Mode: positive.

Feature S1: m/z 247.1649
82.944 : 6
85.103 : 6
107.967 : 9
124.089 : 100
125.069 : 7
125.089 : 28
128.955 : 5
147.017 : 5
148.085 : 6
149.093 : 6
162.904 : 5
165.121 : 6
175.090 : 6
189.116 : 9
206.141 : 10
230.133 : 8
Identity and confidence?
Ion formula probably C12H19N6+. A better scan would help confirm this. Much of the strong signal is not assigned to this ion. It comes off at 503 s.

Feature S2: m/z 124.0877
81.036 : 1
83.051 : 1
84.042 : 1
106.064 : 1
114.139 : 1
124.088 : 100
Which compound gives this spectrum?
Ion formula probably C6H10N3+. A better scan would help confirm this. It comes off at 464 s.

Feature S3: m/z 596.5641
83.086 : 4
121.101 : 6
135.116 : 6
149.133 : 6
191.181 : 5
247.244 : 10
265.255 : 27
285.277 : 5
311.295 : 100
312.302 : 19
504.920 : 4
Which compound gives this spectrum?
Tentative formulas, best first: C37H74NO4+ (score 0.63, explains 67%). Under C37H74NO4+: fragment formulas: 311.295 C20H39O2+, 285.277 C18H37O2+, 247.244 C18H31+, 191.181 C14H23+, 149.133 C11H17+, 135.116 C10H15+, 121.101 C9H13+, 83.086 C6H11+. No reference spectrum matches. It comes off at 516 s.

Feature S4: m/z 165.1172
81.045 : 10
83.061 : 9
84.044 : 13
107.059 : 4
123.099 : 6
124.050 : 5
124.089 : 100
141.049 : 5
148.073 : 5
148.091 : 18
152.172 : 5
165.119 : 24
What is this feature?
Precursor loses NH3 to 148.091. Formula: undetermined. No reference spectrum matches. It comes off at 502 s.

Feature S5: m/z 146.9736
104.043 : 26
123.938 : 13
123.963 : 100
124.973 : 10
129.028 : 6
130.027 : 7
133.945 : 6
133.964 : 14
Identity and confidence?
Likely inorganic or metal-containing ion. Estimated probability 0.80. It comes off at 515 s.

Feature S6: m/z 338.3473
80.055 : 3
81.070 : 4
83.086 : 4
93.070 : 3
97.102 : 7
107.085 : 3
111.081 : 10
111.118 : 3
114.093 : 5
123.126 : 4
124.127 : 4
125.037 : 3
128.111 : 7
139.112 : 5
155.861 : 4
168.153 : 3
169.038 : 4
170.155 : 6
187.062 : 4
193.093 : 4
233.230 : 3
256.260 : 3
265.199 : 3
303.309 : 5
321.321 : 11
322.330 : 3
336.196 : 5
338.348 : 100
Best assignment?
Precursor loses NH3 to 321.321, H2O + NH3 to 303.309. Small ions: 97.102 C7H13+, 93.070 C7H9+, 83.086 C6H11+, 81.070 C6H9+. Formula: undetermined. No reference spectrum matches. It comes off at 498 s.

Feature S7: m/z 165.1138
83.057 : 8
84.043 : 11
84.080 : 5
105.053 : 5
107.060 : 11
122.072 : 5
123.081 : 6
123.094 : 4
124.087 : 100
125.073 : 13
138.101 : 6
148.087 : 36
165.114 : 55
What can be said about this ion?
Ion formula probably C8H13N4+. A better scan would help confirm this. Estimated probability 0.71. It comes off at 516 s.
Fragment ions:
- m/z 84.080 C5H10N+ (C3H3N3 lost)
- m/z 107.060 C6H7N2+ (C2H6N2 lost)
- m/z 122.072 C6H8N3+ (C2H5N lost)
- m/z 124.087 C6H10N3+ (C2H3N lost)
- m/z 148.087 C8H10N3+ (NH3 lost)
- m/z 165.114 C8H13N4+ precursor

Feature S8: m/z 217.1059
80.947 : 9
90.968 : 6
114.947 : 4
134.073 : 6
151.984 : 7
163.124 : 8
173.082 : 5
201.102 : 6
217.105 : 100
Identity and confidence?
Likely inorganic or metal-containing ion. A better scan would help confirm this. Estimated probability 0.64. It comes off at 512 s.

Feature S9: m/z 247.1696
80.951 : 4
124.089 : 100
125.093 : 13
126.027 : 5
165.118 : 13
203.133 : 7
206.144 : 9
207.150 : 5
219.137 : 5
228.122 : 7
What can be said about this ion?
Ion formula probably C16H23O2+. A better scan would help confirm this. Estimated probability 0.82. It comes off at 491 s.
Fragment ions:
- m/z 219.137 C14H19O2+ (C2H4 lost)

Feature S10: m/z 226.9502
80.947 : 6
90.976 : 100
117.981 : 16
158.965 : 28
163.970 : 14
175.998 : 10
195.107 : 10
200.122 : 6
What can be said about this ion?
Likely inorganic or metal-containing ion. Estimated probability 0.80. It comes off at 520 s.

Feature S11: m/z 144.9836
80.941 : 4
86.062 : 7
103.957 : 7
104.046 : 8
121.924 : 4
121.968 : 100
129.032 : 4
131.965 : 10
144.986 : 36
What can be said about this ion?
Ion formula probably C5H2N2NaS+. A better scan would help confirm this. Much of the strong signal is not assigned to this ion. It comes off at 509 s.

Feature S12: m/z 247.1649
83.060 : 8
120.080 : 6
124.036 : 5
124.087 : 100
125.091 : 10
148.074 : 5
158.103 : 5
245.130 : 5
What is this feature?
Possibly a dimer of the ion at 124.087. Small ions: 83.060 C4H7N2+. Tentative formulas, best first: C11H23N2O4+ (score 0.42, explains 64%). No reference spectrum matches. It comes off at 481 s.

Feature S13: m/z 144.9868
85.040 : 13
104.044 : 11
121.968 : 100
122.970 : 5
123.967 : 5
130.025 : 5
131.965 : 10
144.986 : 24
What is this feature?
Likely inorganic or metal-containing ion. Estimated probability 0.80. It comes off at 501 s.

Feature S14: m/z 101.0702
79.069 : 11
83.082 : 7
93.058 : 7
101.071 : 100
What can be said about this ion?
Composition C4H9N2O+; not identified further. A better scan would help confirm this. It comes off at 463 s.

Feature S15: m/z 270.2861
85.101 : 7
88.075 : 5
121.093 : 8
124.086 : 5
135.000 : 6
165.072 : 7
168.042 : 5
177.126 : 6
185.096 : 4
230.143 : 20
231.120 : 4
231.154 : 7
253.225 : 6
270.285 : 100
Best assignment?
Formula: undetermined. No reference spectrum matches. It comes off at 499 s.

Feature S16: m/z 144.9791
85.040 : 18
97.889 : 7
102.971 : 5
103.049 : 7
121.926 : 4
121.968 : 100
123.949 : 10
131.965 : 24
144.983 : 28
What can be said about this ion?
Formula: undetermined. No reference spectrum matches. It comes off at 492 s.

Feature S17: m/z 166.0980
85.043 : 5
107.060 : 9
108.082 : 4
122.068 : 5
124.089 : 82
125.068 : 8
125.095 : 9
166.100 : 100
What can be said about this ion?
Precursor loses C2H2O to 124.089. Small ions: 107.060 C6H7N2+. Tentative formulas, best first: C8H12N3O+ (score 0.79, explains 55%). The first would be C8H11N3O as [M+H]+. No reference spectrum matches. It comes off at 484 s.

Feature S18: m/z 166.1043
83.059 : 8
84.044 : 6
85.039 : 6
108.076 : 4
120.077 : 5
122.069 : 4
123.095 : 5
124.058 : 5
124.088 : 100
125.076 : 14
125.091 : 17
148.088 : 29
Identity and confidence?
Formula: undetermined. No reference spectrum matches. It comes off at 468 s.

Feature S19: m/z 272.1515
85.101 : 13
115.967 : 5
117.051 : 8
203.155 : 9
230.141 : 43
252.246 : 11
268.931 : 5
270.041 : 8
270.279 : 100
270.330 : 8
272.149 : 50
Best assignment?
Precursor loses C2H2O to 230.141. Small ions: 85.101 C6H13+. Formula: undetermined. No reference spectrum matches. It comes off at 465 s.

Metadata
Instrument: impact
This injection: run type: blank; method: C18 reverse phase, ESI positive, Maxis Impact HD
Study: Malawi Legume Study
Keywords: Stool, metabolomics
Repository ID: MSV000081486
